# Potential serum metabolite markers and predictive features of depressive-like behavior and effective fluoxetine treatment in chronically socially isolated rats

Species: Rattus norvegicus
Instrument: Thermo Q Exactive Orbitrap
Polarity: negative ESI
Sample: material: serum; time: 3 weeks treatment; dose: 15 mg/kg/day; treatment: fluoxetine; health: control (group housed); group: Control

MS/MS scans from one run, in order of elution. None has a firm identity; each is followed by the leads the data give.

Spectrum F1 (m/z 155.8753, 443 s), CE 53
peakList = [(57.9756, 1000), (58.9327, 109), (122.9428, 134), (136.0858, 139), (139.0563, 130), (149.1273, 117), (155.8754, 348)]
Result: Likely inorganic or metal-containing ion.

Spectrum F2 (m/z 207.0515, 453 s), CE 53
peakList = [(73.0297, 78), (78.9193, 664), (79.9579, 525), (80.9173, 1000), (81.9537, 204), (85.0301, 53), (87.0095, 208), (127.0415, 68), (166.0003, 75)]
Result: Not annotated. The spectrum may be mixed.

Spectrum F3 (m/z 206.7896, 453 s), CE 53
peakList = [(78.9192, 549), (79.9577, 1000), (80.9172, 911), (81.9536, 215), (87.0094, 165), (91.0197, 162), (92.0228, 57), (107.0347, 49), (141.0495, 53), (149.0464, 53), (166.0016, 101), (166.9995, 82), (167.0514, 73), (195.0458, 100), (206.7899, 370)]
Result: Likely inorganic or metal-containing ion. The spectrum may be mixed.

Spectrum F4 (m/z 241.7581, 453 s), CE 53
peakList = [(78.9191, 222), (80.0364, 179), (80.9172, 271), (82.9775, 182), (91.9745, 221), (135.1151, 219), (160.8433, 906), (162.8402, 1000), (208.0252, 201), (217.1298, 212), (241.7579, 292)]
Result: Likely inorganic or metal-containing ion.

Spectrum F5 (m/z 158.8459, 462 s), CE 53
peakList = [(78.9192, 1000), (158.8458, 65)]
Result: Likely inorganic or metal-containing ion.

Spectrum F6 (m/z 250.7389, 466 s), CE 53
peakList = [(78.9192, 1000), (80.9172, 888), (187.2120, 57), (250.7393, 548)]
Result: Likely inorganic or metal-containing ion.

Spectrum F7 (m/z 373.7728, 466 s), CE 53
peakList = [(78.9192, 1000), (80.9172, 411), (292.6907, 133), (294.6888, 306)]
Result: Likely inorganic or metal-containing ion. The spectrum may be mixed.

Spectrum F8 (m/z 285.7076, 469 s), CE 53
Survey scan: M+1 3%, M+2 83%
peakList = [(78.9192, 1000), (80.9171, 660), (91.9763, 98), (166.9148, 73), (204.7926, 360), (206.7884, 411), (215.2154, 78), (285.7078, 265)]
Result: Likely inorganic or metal-containing ion.

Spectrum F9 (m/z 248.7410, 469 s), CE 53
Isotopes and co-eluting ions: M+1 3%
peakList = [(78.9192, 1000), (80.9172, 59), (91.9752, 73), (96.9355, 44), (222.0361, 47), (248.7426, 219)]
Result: Likely inorganic or metal-containing ion.

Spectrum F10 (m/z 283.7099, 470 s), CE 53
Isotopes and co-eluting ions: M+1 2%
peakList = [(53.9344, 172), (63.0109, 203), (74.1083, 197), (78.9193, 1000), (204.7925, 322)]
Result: Likely inorganic or metal-containing ion.

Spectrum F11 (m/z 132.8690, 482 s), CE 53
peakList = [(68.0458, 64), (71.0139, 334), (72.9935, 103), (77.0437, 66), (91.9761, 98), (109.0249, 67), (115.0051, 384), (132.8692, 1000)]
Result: Unassigned.

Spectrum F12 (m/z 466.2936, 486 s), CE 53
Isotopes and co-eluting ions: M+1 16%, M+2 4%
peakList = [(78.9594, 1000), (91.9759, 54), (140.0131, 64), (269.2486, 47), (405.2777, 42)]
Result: C22H45NO7P-; most likely C22H46NO7P as [M-H]-. No structure assigned. Class: Glycerophospholipids.
Assigned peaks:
  78.9594 = O3P-
  140.0131 = C2H7NO4P-
  269.2486 = C17H33O2-
  405.2777 = C21H42O5P- (loss of CH3NO2)

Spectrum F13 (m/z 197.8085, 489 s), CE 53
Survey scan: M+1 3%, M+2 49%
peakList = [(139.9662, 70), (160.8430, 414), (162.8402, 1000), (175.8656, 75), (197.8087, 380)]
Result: Likely inorganic or metal-containing ion.

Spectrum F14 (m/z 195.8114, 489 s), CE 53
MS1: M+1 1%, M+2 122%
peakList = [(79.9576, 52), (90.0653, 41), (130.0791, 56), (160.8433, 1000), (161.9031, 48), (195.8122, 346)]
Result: Likely inorganic or metal-containing ion.

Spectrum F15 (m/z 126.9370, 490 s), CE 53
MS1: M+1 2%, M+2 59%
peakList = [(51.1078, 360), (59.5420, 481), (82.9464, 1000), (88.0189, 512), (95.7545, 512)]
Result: Likely inorganic or metal-containing ion. A better scan would help confirm this.
